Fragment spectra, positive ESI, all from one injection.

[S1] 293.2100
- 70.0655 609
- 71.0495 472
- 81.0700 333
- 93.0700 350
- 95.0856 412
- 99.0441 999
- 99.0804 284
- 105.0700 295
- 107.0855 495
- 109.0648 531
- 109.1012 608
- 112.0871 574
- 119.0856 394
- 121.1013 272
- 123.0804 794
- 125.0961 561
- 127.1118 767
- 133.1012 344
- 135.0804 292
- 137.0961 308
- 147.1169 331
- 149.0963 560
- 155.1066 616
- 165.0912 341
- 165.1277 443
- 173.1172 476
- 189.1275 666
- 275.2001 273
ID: Neutral losses: H2O to 275.2001. By mass alone: 147.1169 C11H15+, 119.0856 C9H11+, 109.1012 C8H13+, 107.0855 C8H11+, 105.0700 C8H9+, 95.0856 C7H11+, 93.0700 C7H9+, 81.0700 C6H9+, 71.0495 C4H7O+, 70.0655 C4H8N+. RT = 2.3 min

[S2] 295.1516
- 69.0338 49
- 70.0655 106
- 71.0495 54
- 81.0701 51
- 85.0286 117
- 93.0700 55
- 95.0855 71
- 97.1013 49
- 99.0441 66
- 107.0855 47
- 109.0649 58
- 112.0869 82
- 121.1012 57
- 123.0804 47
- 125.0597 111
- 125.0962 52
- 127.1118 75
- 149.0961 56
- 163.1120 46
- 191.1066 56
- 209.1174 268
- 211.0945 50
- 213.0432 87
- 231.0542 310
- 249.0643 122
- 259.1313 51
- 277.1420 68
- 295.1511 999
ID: Neutral losses: H2O to 277.1420, 2 H2O to 259.1313. By mass alone: 107.0855 C8H11+, 97.1013 C7H13+, 95.0855 C7H11+, 93.0700 C7H9+, 85.0286 C4H5O2+, 81.0701 C6H9+, 71.0495 C4H7O+, 70.0655 C4H8N+, 69.0338 C4H5O+. RT = 2.3 min

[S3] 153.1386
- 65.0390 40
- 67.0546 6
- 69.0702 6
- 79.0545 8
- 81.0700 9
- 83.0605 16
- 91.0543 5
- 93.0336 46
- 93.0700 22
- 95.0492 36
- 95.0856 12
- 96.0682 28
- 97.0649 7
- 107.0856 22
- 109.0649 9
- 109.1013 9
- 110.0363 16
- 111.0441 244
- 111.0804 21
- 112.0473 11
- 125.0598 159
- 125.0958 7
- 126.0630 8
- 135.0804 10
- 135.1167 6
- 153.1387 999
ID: Tentative composition C9H17N2+. Another ion of the same compound would help confirm this. RT = 2.3 min

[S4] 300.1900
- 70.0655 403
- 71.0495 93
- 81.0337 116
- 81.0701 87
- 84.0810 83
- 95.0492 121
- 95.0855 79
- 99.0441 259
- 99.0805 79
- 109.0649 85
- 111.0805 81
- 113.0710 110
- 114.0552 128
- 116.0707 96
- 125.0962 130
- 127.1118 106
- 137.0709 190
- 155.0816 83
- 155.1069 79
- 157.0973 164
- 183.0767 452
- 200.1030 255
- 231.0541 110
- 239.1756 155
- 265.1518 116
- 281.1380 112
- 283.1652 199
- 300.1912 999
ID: C14H26N3O4+; most likely C14H25N3O4 as [M+H]+. No structure assigned. (p = 0.76). RT = 2.3 min.
Peak formulas, by exact mass: 300.1912: C14H26N3O4+ precursor; 283.1652: C14H23N2O4+ (loss of NH3); 239.1756: C13H23N2O2+ (loss of CH3NO2); 200.1030: C8H14N3O3+ (loss of C6H12O); 183.0767: C8H11N2O3+ (loss of C6H15NO); 157.0973: C7H13N2O2+ (loss of C7H13NO2); 155.1069: C9H15O2+ (loss of C5H11N3O2); 155.0816: C7H11N2O2+ (loss of C7H15NO2); 137.0709: C7H9N2O+ (loss of C7H17NO3); 127.1118: C8H15O+ (loss of C6H11N3O3); 116.0707: C5H10NO2+ (loss of C9H16N2O2); 114.0552: C5H8NO2+ (loss of C9H18N2O2); 113.0710: C5H9N2O+ (loss of C9H17NO3); 111.0805: C7H11O+ (loss of C7H15N3O3); 109.0649: C7H9O+ (loss of C7H17N3O3); 99.0805: C6H11O+; 99.0441: C5H7O2+; 95.0855: C7H11+; 95.0492: C6H7O+; 84.0810: C5H10N+; 81.0701: C6H9+; 81.0337: C5H5O+; 71.0495: C4H7O+; 70.0655: C4H8N+

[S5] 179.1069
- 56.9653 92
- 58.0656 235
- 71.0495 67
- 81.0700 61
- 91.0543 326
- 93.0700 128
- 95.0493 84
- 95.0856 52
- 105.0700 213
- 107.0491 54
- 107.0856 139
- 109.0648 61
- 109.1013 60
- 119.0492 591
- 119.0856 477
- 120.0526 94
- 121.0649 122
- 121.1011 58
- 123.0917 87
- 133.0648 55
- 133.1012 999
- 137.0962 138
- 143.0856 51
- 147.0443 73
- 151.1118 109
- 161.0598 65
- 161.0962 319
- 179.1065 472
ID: C11H15O2+; most likely C11H14O2 as [M+H]+. No structure assigned. (p = 0.75). RT = 2.3 min.
Peak formulas, by exact mass: 179.1065: C11H15O2+ precursor; 161.0962: C11H13O+ (loss of H2O); 151.1118: C10H15O+ (loss of CO); 143.0856: C11H11+ (loss of 2 H2O); 137.0962: C9H13O+ (loss of C2H2O); 133.0648: C9H9O+ (loss of C2H6O); 121.0649: C8H9O+ (loss of C3H6O); 119.0856: C9H11+ (loss of C2H4O2); 119.0492: C8H7O+ (loss of C3H8O); 109.1013: C8H13+ (loss of C3H2O2); 109.0648: C7H9O+ (loss of C4H6O); 107.0856: C8H11+ (loss of C3H4O2); 107.0491: C7H7O+ (loss of C4H8O); 105.0700: C8H9+ (loss of C3H6O2); 95.0856: C7H11+ (loss of C4H4O2); 95.0493: C6H7O+ (loss of C5H8O); 93.0700: C7H9+ (loss of C4H6O2); 91.0543: C7H7+ (loss of C4H8O2); 81.0700: C6H9+ (loss of C5H6O2); 71.0495: C4H7O+ (loss of C7H8O)
Possible structures (probability): 0.19 Loliolide, CC1(C)CC(O)CC2(C)OC(=O)C=C12 as [M+H-H2O]+; 0.04 4a,7-dimethyl-6,8a-dihydro-5H-chromen-2-one, CC1=CC2OC(=O)C=CC2(C)CC1 as [M+H]+; 0.77 something else

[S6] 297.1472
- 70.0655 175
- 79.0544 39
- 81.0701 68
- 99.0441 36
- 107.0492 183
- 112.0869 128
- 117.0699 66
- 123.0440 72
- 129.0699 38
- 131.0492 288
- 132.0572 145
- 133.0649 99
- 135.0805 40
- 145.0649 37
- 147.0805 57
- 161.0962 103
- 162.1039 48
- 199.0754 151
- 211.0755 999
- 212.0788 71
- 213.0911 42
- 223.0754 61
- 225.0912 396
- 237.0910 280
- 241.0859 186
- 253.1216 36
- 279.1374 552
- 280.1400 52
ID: Neutral losses: H2O to 279.1374, C4H8 to 241.0859. By mass alone: 117.0699 C9H9+, 81.0701 C6H9+, 70.0655 C4H8N+. Formula candidates: C14H22ClN4O+ (94% of fragment height). RT = 2.3 min

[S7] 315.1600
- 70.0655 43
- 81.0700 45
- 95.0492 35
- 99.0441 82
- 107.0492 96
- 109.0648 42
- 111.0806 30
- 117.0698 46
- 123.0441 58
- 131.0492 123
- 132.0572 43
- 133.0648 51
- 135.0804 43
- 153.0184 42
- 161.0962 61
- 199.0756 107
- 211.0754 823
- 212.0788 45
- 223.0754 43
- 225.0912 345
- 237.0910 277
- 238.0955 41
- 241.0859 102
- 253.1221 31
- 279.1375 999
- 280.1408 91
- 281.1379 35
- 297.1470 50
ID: C19H23O4+; most likely C19H22O4 as [M+H]+. No structure assigned. (p = 0.88). RT = 2.3 min.
Peak formulas, by exact mass: 297.1470: C19H21O3+ (loss of H2O); 279.1375: C19H19O2+ (loss of 2 H2O); 241.0859: C15H13O3+ (loss of C4H10O); 237.0910: C16H13O2+ (loss of C3H10O2); 225.0912: C15H13O2+ (loss of C4H10O2); 211.0754: C14H11O2+ (loss of C5H12O2); 199.0756: C13H11O2+ (loss of C6H12O2); 161.0962: C11H13O+ (loss of C8H10O3); 153.0184: C7H5O4+ (loss of C12H18); 133.0648: C9H9O+ (loss of C10H14O3); 131.0492: C9H7O+ (loss of C10H16O3); 123.0441: C7H7O2+ (loss of C12H16O2); 117.0698: C9H9+ (loss of C10H14O4); 109.0648: C7H9O+; 107.0492: C7H7O+; 99.0441: C5H7O2+; 81.0700: C6H9+
Possible structures for C19H22O4 [M+H]+ (probability): 0.18 Oc1ccc2cc1Oc1ccc(cc1)CCC(O)CC(O)CC2; 0.05 Oc1ccc2cc1Oc1ccc(cc1)CCCCC(O)C(O)C2 (in silico); 0.77 something else

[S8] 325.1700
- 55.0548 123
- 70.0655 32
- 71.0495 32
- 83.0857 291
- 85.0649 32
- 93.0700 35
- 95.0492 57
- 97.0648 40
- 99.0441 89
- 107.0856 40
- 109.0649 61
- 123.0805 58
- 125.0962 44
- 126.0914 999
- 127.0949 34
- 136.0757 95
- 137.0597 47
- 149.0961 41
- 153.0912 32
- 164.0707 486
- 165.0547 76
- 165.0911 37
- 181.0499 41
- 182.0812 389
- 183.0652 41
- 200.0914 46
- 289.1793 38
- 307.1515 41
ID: By mass alone: 83.0857 C6H11+, 55.0548 C4H7+. RT = 2.4 min

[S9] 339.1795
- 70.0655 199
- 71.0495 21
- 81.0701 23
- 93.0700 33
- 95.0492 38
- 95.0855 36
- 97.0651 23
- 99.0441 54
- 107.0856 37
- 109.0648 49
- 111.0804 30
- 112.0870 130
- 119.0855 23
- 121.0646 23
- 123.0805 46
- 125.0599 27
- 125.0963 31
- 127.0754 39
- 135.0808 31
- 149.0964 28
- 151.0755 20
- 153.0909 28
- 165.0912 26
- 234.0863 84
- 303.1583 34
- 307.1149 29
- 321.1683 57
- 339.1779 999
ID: Neutral losses: H2O to 321.1683, 2 H2O to 303.1583. By mass alone: 119.0855 C9H11+, 107.0856 C8H11+, 97.0651 C6H9O+, 95.0855 C7H11+, 93.0700 C7H9+, 81.0701 C6H9+, 71.0495 C4H7O+, 70.0655 C4H8N+. Formula candidates: C12H28N4O5P+ (96% of fragment height). RT = 2.4 min

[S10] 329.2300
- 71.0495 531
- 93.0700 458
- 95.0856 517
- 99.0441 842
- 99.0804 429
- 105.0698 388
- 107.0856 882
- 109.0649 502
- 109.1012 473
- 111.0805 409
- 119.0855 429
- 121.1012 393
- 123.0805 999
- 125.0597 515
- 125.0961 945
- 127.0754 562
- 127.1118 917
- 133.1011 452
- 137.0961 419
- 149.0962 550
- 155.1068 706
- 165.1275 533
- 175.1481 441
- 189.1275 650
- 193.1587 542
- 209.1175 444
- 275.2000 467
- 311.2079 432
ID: C18H33O5+; most likely C18H32O5 as [M+H]+. No structure assigned. (p = 0.75). RT = 2.4 min.
Peak formulas, by exact mass: 275.2000: C18H27O2+ (loss of 3 H2O); 193.1587: C13H21O+ (loss of C5H12O4); 175.1481: C13H19+ (loss of C5H14O5); 165.1275: C11H17O+ (loss of C7H16O4); 155.1068: C9H15O2+ (loss of C9H18O3); 137.0961: C9H13O+ (loss of C9H20O4); 127.1118: C8H15O+; 127.0754: C7H11O2+; 125.0597: C7H9O2+; 119.0855: C9H11+; 111.0805: C7H11O+; 109.1012: C8H13+; 109.0649: C7H9O+; 107.0856: C8H11+; 105.0698: C8H9+; 99.0804: C6H11O+; 99.0441: C5H7O2+; 95.0856: C7H11+; 93.0700: C7H9+; 71.0495: C4H7O+

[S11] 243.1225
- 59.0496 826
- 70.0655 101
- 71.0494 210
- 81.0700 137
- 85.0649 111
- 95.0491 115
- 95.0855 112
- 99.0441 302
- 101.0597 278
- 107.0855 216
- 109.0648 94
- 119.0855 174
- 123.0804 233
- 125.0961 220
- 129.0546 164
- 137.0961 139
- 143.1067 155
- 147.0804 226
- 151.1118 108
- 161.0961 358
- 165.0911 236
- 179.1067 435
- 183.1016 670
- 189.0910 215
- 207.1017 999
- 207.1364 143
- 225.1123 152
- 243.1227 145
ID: Neutral losses: 2 H2O to 207.1017, 3 H2O to 189.0910, C2H4O2 to 183.1016, CH2O2 + H2O to 179.1067. By mass alone: 119.0855 C9H11+, 107.0855 C8H11+, 95.0855 C7H11+, 81.0700 C6H9+, 71.0494 C4H7O+, 70.0655 C4H8N+, 59.0496 C3H7O+. RT = 2.5 min

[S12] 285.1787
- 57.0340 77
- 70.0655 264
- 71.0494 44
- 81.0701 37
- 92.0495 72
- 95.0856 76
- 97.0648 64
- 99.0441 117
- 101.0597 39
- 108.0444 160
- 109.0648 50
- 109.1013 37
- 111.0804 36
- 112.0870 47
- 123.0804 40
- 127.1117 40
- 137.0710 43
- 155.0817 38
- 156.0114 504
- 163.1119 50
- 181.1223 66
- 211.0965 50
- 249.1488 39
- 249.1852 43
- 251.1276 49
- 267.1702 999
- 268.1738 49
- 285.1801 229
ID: By mass alone: 70.0655 C4H8N+, 57.0340 C3H5O+. RT = 2.5 min

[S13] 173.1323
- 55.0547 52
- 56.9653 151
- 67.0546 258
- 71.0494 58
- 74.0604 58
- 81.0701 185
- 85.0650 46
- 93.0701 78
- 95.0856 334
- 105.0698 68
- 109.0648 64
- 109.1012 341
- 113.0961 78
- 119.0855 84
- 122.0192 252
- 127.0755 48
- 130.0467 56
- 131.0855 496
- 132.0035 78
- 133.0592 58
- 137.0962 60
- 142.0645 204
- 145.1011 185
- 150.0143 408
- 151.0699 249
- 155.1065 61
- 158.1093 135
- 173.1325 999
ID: Tentative composition C13H17+. (p = 0.87). RT = 2.5 min.
Peak formulas, by exact mass: 173.1325: C13H17+ precursor; 158.1093: C12H14+•; 145.1011: C11H13+ (loss of C2H4); 131.0855: C10H11+ (loss of C3H6); 119.0855: C9H11+ (loss of C4H6); 109.1012: C8H13+ (loss of C5H4); 105.0698: C8H9+ (loss of C5H8); 95.0856: C7H11+ (loss of C6H6); 93.0701: C7H9+ (loss of C6H8); 81.0701: C6H9+ (loss of C7H8); 67.0546: C5H7+ (loss of C8H10); 55.0547: C4H7+ (loss of C9H10)

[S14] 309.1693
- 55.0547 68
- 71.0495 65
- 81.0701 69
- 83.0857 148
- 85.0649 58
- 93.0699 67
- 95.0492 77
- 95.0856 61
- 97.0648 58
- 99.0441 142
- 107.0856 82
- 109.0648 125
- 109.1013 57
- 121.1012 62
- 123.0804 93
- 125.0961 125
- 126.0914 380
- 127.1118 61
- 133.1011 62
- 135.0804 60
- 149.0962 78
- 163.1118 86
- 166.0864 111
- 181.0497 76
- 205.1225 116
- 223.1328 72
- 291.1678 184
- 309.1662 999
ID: Neutral losses: C6H10O4 to 163.1118. By mass alone: 109.1013 C8H13+, 107.0856 C8H11+, 95.0856 C7H11+, 93.0699 C7H9+, 83.0857 C6H11+, 81.0701 C6H9+, 71.0495 C4H7O+, 55.0547 C4H7+. RT = 2.6 min

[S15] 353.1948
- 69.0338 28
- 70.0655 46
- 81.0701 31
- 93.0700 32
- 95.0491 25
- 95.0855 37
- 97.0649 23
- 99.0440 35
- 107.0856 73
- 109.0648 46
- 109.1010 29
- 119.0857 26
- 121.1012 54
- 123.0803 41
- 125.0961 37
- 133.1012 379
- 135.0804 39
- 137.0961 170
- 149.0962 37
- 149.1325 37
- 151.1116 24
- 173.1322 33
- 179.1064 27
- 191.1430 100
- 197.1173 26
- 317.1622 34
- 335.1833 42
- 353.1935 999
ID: Neutral losses: H2O to 335.1833, C6H10O5 to 191.1430. By mass alone: 173.1322 C13H17+, 149.1325 C11H17+, 119.0857 C9H11+, 109.1010 C8H13+, 107.0856 C8H11+, 95.0855 C7H11+, 93.0700 C7H9+, 81.0701 C6H9+, 70.0655 C4H8N+, 69.0338 C4H5O+. RT = 2.6 min

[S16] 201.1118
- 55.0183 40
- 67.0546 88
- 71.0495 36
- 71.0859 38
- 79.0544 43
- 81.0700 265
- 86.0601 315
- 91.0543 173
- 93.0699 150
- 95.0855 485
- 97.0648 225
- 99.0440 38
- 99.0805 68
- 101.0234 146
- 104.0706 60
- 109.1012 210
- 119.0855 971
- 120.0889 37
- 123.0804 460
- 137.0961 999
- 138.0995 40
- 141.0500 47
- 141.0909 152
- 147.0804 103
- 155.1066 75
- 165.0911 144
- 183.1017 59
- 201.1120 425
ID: C10H17O4+; most likely C10H16O4 as [M+H]+. No structure assigned. (p = 0.83). RT = 2.6 min.
Peak formulas, by exact mass: 201.1120: C10H17O4+ precursor; 183.1017: C10H15O3+ (loss of H2O); 165.0911: C10H13O2+ (loss of 2 H2O); 155.1066: C9H15O2+ (loss of CH2O2); 147.0804: C10H11O+ (loss of 3 H2O); 141.0909: C8H13O2+ (loss of C2H4O2); 137.0961: C9H13O+ (loss of CH2O2 + H2O); 119.0855: C9H11+ (loss of CH6O4); 109.1012: C8H13+ (loss of C2H4O4); 101.0234: C4H5O3+ (loss of C6H12O); 99.0805: C6H11O+ (loss of C4H6O3); 97.0648: C6H9O+ (loss of C4H8O3); 95.0855: C7H11+ (loss of C3H6O4); 93.0699: C7H9+ (loss of C3H8O4); 91.0543: C7H7+ (loss of C3H10O4); 81.0700: C6H9+ (loss of C4H8O4); 79.0544: C6H7+ (loss of C4H10O4); 67.0546: C5H7+ (loss of C5H10O4)

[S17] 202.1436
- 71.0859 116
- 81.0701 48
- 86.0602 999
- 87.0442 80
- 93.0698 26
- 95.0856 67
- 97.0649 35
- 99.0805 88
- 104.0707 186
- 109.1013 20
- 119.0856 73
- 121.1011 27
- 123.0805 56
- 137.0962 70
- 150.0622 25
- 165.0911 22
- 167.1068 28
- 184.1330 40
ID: [M+H]+ of C10H19NO3; a weak lead is GABA-C6:0, CCCCCC(=O)NCCCC(=O)O or something close to it. The candidate was generated in silico. Class: Carboxylic acids and derivatives. (p = 0.62). RT = 2.6 min.
Peak formulas, by exact mass: 137.0962: C9H13O+ (loss of CH7NO2); 119.0856: C9H11+ (loss of CH9NO3); 104.0707: C4H10NO2+ (loss of C6H10O); 99.0805: C6H11O+ (loss of C4H9NO2); 95.0856: C7H11+ (loss of C3H9NO3); 87.0442: C4H7O2+ (loss of C6H13NO); 86.0602: C4H8NO+ (loss of C6H12O2); 81.0701: C6H9+ (loss of C4H11NO3); 71.0859: C5H11+ (loss of C5H9NO3)
Possible structures for C10H19NO3 [M+H]+ (probability): 0.62 GABA-C6:0, CCCCCC(=O)NCCCC(=O)O (in silico); 0.04 4-(3-methylpentanoylamino)butanoic acid, CCC(C)CC(=O)NCCCC(=O)O; 0.34 something else

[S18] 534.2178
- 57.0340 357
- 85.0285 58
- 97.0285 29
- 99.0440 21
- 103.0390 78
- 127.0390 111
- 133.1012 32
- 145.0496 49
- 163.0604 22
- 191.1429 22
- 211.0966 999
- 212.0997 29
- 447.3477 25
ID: C23H36NO13+; most likely C23H32O13 as [M+NH4]+. No structure assigned. (p = 0.89). RT = 2.7 min.
Peak formulas, by exact mass: 211.0966: C11H15O4+; 145.0496: C6H9O4+; 127.0390: C6H7O3+; 103.0390: C4H7O3+; 85.0285: C4H5O2+; 57.0340: C3H5O+

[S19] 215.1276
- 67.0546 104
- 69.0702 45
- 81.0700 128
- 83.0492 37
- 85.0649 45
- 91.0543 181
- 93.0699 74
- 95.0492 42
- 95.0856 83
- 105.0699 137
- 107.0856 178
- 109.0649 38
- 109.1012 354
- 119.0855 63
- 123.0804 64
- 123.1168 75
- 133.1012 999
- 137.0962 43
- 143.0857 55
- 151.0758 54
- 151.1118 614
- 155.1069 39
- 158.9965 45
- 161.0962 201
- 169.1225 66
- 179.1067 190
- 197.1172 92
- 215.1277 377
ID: A weak lead: FA 11:2;O2, C11H18O4, [M+H]+. (p = 0.60). RT = 2.7 min.
Peak formulas, by exact mass: 215.1277: C11H19O4+ precursor; 197.1172: C11H17O3+ (loss of H2O); 179.1067: C11H15O2+ (loss of 2 H2O); 169.1225: C10H17O2+ (loss of CH2O2); 161.0962: C11H13O+ (loss of 3 H2O); 151.1118: C10H15O+ (loss of CH2O2 + H2O); 151.0758: C9H11O2+ (loss of C2H8O2); 143.0857: C11H11+ (loss of H8O4); 137.0962: C9H13O+ (loss of C2H6O3); 123.1168: C9H15+ (loss of C2H4O4); 119.0855: C9H11+ (loss of C2H8O4); 109.1012: C8H13+ (loss of C3H6O4); 107.0856: C8H11+ (loss of C3H8O4); 105.0699: C8H9+ (loss of C3H10O4); 95.0856: C7H11+ (loss of C4H8O4); 95.0492: C6H7O+ (loss of C5H12O3); 93.0699: C7H9+ (loss of C4H10O4); 91.0543: C7H7+ (loss of C4H12O4); 85.0649: C5H9O+ (loss of C6H10O3); 81.0700: C6H9+ (loss of C5H10O4); 69.0702: C5H9+ (loss of C6H10O4); 67.0546: C5H7+ (loss of C6H12O4)

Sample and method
Organism or sample type: Homo sapiens
Acquired on: Q Exactive
Extract: ethanol-water (9:1)
Clinical group: healthy
Material: feces
Method: C18 positive ESI, Q Exactive
Dataset: Amerindians UrbanizationGradient
